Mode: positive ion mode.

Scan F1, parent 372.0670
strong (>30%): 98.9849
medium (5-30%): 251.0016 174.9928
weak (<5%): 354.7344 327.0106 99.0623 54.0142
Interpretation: Formula candidates: C9H20NNaO11P+ (81% of fragment height). Retention 9.8 min.

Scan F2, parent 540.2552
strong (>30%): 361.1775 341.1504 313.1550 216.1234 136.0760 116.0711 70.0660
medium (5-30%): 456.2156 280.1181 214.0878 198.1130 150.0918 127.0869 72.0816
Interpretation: Likely formula C25H37N3O10 ([M+H]+, ion C25H38N3O10+). Class: Carboxylic acids and derivatives. (p = 0.90). Retention 2.0 min.
Ranked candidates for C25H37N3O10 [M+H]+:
- CC(C)C(NCC(=O)C(O)C(O)C(O)CO)C(=O)NC(Cc1ccc(O)cc1)C(=O)N1CCCC1C(=O)O (in silico): 0.11
- CC(C)C(NC(=O)C(Cc1ccc(O)cc1)NCC(=O)C(O)C(O)C(O)CO)C(=O)N1CCCC1C(=O)O (in silico): 0.06
- not listed: 0.83
Peaks:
- 70.0660: C4H8N+
- 72.0816: C4H10N+
- 116.0711: C5H10NO2+
- 127.0869: C6H11N2O+
- 136.0760: C8H10NO+
- 150.0918: C9H12NO+
- 198.1130: C10H16NO3+
- 214.0878: C13H12NO2+
- 216.1234: C10H18NO4+
- 280.1181: C14H18NO5+
- 313.1550: C18H21N2O3+
- 361.1775: C19H25N2O5+
- 456.2156: C24H30N3O6+ loss of CH8O4

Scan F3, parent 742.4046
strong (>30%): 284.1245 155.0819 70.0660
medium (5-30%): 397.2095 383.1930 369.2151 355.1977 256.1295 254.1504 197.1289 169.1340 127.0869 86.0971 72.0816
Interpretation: Small ions: 169.1340 C9H17N2O+, 155.0819 C7H11N2O2+, 127.0869 C6H11N2O+, 86.0971 C5H12N+, 72.0816 C4H10N+, 70.0660 C4H8N+. Commonly read as 86.0971 (leucine or isoleucine immonium), 70.0660 (proline immonium), though other structures fit. Retention 4.0 min.

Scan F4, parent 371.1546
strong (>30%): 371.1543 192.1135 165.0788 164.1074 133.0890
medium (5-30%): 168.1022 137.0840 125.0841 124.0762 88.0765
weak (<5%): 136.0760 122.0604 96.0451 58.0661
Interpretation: Ion formula probably C19H23N4O2S+. (p = 0.81). Retention 7.1 min.
Ranked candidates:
- CCN(CCO)c1ccc(N=Nc2sc3cc(OC)ccc3[n+]2C)cc1 as [M]+: 0.30
- CCOc1ccc2nc(N=Nc3ccc(N(CC)CCO)cc3)sc2c1 as [M+H]+: 0.04
- not listed: 0.66
Peaks:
- 88.0765: C4H10NO+
- 124.0762: C7H10NO+
- 133.0890: C9H11N+•
- 136.0760: C8H10NO+
- 164.1074: C10H14NO+
- 165.0788: C9H11NO2+•
- 168.1022: C9H14NO2+
- 192.1135: C10H14N3O+
- 371.1543: precursor

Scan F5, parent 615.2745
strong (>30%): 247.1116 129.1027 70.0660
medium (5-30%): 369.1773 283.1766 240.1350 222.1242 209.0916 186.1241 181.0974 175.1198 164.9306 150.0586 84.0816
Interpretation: Small ions: 129.1027 C6H13N2O+, 84.0816 C5H10N+. Commonly read as 84.0816 (lysine or pipecolate immonium), though other structures fit. Retention 0.7 min.

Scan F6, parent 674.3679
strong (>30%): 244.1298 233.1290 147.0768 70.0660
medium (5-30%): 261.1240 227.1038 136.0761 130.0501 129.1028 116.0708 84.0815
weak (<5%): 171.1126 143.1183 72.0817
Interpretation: Small ions: 147.0768 C5H11N2O3+, 136.0761 C8H10NO+, 130.0501 C5H8NO3+, 129.1028 C6H13N2O+, 116.0708 C5H10NO2+, 84.0815 C5H10N+. Commonly read as 84.0815 (lysine or pipecolate immonium), though other structures fit. Retention 2.2 min.

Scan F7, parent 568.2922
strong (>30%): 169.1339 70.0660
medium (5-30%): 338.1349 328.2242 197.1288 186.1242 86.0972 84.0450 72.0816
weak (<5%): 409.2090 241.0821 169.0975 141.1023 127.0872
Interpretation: Small ions: 169.1339 C9H17N2O+, 86.0972 C5H12N+, 84.0450 C4H6NO+, 72.0816 C4H10N+, 70.0660 C4H8N+. Commonly read as 86.0972 (leucine or isoleucine immonium), 70.0660 (proline immonium), though other structures fit. Retention 5.4 min.

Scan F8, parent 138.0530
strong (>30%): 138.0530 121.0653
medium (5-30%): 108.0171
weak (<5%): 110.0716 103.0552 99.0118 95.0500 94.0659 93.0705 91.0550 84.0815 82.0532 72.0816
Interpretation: Unassigned. Retention 0.6 min.

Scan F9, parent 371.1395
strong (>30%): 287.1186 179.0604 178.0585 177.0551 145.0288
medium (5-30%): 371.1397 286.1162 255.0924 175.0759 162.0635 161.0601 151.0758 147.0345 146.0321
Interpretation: Formula candidates: C15H23N4O5S+ (95% of fragment height). Retention 10.4 min.

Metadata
Species: Bacteroides vulgatus
MS platform: Q Exactive
Study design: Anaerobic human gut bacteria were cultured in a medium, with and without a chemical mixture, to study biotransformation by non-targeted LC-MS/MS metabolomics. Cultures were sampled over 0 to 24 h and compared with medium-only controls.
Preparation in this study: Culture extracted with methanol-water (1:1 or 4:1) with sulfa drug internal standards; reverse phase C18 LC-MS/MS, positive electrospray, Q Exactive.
This injection: method: C18 reverse phase, positive ESI, Q Exactive; treatment: chemical mixture added; extract: methanol-water 1:1; time: 6 h; strain: ATCC 8482
Dataset: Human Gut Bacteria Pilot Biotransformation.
